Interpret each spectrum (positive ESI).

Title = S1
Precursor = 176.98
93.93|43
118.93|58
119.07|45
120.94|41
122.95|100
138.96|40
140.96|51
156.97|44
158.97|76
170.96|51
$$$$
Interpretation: Reads as inorganic or metal-containing ion. (p = 0.65). Observed at 819 s.

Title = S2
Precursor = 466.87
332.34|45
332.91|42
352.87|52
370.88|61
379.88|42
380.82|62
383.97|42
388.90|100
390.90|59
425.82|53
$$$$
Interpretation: Reads as inorganic or metal-containing ion. (p = 0.65). Observed at 822 s.

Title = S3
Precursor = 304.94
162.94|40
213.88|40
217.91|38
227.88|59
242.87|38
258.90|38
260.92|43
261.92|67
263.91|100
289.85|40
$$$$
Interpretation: Reads as inorganic or metal-containing ion. (p = 0.65). Observed at 824 s.

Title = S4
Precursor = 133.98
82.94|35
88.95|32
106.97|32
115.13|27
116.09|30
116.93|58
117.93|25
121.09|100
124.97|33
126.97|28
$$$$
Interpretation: Reads as inorganic or metal-containing ion. (p = 0.65). Observed at 824 s.

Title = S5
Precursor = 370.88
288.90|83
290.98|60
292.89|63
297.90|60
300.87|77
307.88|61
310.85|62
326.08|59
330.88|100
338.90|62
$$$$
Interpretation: Reads as inorganic or metal-containing ion. (p = 0.65). Observed at 826 s.

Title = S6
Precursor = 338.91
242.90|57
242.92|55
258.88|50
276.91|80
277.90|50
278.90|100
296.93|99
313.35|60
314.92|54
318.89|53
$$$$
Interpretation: Reads as inorganic or metal-containing ion. (p = 0.65). Observed at 829 s.

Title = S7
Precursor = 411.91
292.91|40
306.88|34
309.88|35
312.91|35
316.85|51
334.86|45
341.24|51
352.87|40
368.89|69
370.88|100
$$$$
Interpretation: Reads as inorganic or metal-containing ion. (p = 0.65). Observed at 829 s.

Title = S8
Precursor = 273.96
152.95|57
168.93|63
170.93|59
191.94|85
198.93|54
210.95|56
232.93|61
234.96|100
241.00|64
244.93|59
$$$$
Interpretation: Reads as inorganic or metal-containing ion. (p = 0.65). Observed at 832 s.

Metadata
Organism: Homo sapiens
Mass spectrometer: maXis
Clinical group: cystic fibrosis
Extract: ethyl acetate then methanol
Method: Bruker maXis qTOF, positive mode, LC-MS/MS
Material: sputum
Dataset: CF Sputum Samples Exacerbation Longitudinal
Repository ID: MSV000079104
